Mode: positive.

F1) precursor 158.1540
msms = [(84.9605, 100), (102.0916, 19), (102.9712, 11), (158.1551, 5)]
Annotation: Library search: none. No formula scored well. Neutral losses: C4H8 to 102.0916. Fragments with one fitting formula: 102.0916 C5H12NO+. Observed at 9.3 min.

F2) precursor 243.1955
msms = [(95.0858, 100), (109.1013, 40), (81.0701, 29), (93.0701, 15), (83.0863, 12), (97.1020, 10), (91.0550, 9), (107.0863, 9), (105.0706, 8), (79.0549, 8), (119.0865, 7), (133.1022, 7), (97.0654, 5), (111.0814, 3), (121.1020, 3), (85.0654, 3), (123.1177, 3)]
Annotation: Ion C14H27O3+, likely [M+H]+ of C14H26O3; structure open. Observed at 9.3 min.
Fragment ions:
79.0549: C6H7+
81.0701: C6H9+
83.0863: C6H11+
91.0550: C7H7+
93.0701: C7H9+
95.0858: C7H11+
97.0654: C6H9O+
97.1020: C7H13+
105.0706: C8H9+
107.0863: C8H11+
109.1013: C8H13+
119.0865: C9H11+
133.1022: C10H13+

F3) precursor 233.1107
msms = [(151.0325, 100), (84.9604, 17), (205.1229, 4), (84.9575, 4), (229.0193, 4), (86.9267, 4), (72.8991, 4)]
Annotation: Ion C13H17N2S+, likely [M+H]+ of C13H16N2S; structure open. Observed at 9.3 min.
Fragment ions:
151.0325: C7H7N2S+ (loss of C6H10)
Structure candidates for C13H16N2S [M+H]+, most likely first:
Rezatomidine, Cc1cccc(C(C)c2c[nH]c(=S)[nH]2)c1C (0.11)
none of these (0.89)

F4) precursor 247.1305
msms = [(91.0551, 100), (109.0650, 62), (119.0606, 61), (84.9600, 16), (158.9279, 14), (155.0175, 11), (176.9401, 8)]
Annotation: Ion C13H20NaO3+, likely [M+Na]+ of C13H20O3; structure open. This ion alone may not settle the call. Observed at 9.3 min.
Fragment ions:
91.0551: C7H7+
109.0650: C7H9O+

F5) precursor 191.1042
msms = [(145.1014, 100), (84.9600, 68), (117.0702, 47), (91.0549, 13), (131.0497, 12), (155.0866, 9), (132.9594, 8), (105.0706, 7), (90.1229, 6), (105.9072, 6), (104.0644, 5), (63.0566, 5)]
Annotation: Composition C10H16NaO2+; not identified further. This ion alone may not settle the call. Observed at 9.1 min.

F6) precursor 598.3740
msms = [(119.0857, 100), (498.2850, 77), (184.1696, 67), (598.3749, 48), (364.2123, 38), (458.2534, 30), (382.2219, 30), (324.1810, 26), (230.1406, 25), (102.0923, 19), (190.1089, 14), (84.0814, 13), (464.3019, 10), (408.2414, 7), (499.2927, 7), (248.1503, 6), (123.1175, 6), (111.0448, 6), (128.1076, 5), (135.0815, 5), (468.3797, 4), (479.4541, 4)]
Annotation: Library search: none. No formula scored well. Fragments with one fitting formula: 128.1076 C7H14NO+, 123.1175 C9H15+, 119.0857 C9H11+, 111.0448 C6H7O2+, 84.0814 C5H10N+. Observed at 9.1 min.

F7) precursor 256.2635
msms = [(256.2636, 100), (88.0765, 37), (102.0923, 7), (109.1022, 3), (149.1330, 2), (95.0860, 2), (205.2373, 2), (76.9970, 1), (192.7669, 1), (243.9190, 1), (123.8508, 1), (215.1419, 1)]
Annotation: [M+H]+ of C16H33NO; a weak lead is Palmitamide, CCCCCCCCCCCCCCCC(N)=O or something close to it. Observed at 9.3 min.
Fragment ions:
88.0765: C4H10NO+
95.0860: C7H11+
102.0923: C5H12NO+
109.1022: C8H13+
256.2636: C16H34NO+ (precursor)
Structure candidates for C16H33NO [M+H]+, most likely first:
Palmitamide, CCCCCCCCCCCCCCCC(N)=O (0.36)
none of these (0.64)

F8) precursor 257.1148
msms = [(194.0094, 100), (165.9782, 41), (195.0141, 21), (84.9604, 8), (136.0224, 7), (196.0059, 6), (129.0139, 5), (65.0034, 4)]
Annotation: Reads as calcium adduct ion (CaC8H22N2O3Na+). Observed at 9.1 min.

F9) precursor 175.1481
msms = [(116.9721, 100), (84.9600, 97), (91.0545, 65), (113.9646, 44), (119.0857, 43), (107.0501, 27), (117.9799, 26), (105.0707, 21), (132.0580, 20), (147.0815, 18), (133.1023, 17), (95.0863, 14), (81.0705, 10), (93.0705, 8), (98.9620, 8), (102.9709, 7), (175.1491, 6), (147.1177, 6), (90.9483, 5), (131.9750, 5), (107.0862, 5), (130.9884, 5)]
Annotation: Composition C13H19+; not identified further. This ion alone may not settle the call. Much of the strong signal is not assigned to this ion. Observed at 9.3 min.

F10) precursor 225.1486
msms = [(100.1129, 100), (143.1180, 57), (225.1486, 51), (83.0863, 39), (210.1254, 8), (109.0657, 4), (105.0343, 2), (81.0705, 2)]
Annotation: Composition C13H21O3+; not identified further. A better scan would help confirm this. Much of the strong signal is not assigned to this ion. Observed at 9.5 min.

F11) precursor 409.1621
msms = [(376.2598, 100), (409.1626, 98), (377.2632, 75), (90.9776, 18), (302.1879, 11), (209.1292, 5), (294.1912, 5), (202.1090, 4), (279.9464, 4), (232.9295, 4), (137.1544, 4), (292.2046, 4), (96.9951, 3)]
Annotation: Best ion formula, uncertain: C22H26NaO6+. A better scan would help confirm this. Much of the strong signal is not assigned to this ion. Observed at 9.5 min.

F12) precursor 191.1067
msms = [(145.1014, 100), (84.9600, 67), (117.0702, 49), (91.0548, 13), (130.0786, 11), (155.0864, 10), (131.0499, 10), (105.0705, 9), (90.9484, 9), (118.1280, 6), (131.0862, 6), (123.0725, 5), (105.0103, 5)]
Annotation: Ion C12H15O2+, likely [M+H]+ of C12H14O2; structure open. Observed at 9.1 min.
Fragment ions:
91.0548: C7H7+
105.0705: C8H9+ (loss of C4H6O2)
117.0702: C9H9+ (loss of C3H6O2)
130.0786: C10H10+•
131.0499: C9H7O+ (loss of C3H8O)
131.0862: C10H11+ (loss of C2H4O2)
145.1014: C11H13+ (loss of CH2O2)
155.0864: C12H11+ (loss of 2 H2O)
Structure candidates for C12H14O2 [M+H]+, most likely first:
Butylphthalide, CCCCC1OC(=O)c2ccccc21 (0.19)
none of these (0.81)

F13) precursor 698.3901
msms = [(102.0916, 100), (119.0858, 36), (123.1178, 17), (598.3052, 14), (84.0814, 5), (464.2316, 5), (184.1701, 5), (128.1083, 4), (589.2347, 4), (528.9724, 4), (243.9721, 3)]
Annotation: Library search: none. No formula scored well. Fragments with one fitting formula: 119.0858 C9H11+, 102.0916 C5H12NO+, 84.0814 C5H10N+. Observed at 9.1 min.

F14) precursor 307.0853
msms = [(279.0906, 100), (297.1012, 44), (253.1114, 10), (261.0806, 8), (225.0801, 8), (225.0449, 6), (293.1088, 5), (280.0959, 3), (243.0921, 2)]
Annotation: Likely metal adduct ion. Observed at 9.2 min.

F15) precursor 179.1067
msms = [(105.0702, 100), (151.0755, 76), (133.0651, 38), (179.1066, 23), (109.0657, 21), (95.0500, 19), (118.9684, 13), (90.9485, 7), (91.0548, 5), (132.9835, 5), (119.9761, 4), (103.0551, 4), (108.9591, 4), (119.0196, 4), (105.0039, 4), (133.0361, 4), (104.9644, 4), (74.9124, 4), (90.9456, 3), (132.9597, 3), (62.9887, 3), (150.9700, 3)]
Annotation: Ion C11H15O2+, likely [M+H]+ of C11H14O2; structure open. Observed at 9.4 min.
Fragment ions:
91.0548: C7H7+ (loss of C4H8O2)
95.0500: C6H7O+ (loss of C5H8O)
103.0551: C8H7+ (loss of C3H8O2)
105.0702: C8H9+ (loss of C3H6O2)
109.0657: C7H9O+ (loss of C4H6O)
133.0651: C9H9O+ (loss of C2H6O)
151.0755: C9H11O2+ (loss of C2H4)
179.1066: C11H15O2+ (precursor)
Structure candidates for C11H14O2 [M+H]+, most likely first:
Ethyl 3-phenylpropionate, CCOC(=O)CCc1ccccc1 (0.14)
none of these (0.86)

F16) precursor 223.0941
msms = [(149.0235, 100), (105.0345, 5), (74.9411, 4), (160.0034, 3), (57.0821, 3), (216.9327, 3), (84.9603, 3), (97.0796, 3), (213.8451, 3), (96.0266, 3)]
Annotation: Best ion formula, uncertain: C10H16NaO4+. A better scan would help confirm this. Much of the strong signal is not assigned to this ion. Observed at 9.2 min.

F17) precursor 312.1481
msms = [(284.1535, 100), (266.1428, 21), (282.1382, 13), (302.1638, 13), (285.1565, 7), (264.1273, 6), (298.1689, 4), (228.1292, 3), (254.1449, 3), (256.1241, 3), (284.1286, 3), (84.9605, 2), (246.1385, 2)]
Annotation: Reads as calcium adduct ion (CaC14H26NO4+). Observed at 9.3 min.

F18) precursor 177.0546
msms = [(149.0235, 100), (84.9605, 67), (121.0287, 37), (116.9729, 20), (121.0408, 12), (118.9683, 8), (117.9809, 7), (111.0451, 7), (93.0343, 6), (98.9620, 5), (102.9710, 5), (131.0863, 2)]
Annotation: Likely Monoethyl phthalate, CCOC(=O)c1ccccc1C(=O)O (C10H10O4, [M+H-H2O]+). Observed at 9.2 min.
Fragment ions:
93.0343: C6H5O+ (loss of C4H4O2)
111.0451: C6H7O2+ (loss of C4H2O)
121.0287: C7H5O2+ (piece *c1ccccc1C(=O)O)
149.0235: C8H5O3+ (loss of C2H4)
Structure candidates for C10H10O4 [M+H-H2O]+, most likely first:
Monoethyl phthalate, CCOC(=O)c1ccccc1C(=O)O (0.76)
none of these (0.24)

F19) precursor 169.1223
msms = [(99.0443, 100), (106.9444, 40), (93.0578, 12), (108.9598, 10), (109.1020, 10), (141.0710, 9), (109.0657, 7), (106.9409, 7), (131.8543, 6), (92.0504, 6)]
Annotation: Best ion formula, uncertain: C10H17O2+. The call may need more than this one scan. Observed at 9.2 min.
Fragment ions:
99.0443: C5H7O2+ (loss of C5H10)
109.0657: C7H9O+ (loss of C3H8O)
109.1020: C8H13+ (loss of C2H4O2)

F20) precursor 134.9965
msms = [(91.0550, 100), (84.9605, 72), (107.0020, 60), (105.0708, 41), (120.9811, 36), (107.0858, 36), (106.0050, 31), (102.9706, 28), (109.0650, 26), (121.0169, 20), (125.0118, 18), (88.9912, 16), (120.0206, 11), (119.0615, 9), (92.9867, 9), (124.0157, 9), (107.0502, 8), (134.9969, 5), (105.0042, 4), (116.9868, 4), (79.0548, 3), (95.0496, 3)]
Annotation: Reads as calcium adduct ion (CaC2H7O4+). A better scan would help confirm this. Observed at 9.3 min.

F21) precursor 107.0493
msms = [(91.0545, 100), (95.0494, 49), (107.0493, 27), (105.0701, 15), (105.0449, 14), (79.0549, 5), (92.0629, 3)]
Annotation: Composition C7H7O+; not identified further. Observed at 9.2 min.

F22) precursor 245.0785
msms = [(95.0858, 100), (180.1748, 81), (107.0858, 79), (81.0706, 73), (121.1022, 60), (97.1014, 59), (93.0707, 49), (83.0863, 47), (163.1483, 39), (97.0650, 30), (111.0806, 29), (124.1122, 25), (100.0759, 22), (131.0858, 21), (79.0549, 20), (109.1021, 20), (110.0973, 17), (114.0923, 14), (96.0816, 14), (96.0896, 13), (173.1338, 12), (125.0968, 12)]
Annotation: Ion C12H14NaO4+, likely [M+Na]+ of C12H14O4; structure open. This ion alone may not settle the call. Observed at 9.2 min.
Fragment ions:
79.0549: C6H7+
81.0706: C6H9+
83.0863: C6H11+
93.0707: C7H9+
95.0858: C7H11+
97.0650: C6H9O+
107.0858: C8H11+
109.1021: C8H13+
111.0806: C7H11O+
121.1022: C9H13+
125.0968: C8H13O+
131.0858: C10H11+

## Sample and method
Instrument: Thermo Fusion
Run type: standard
Material: metabolite standards
Title: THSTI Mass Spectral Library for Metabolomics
Tags: metabolomics, standards
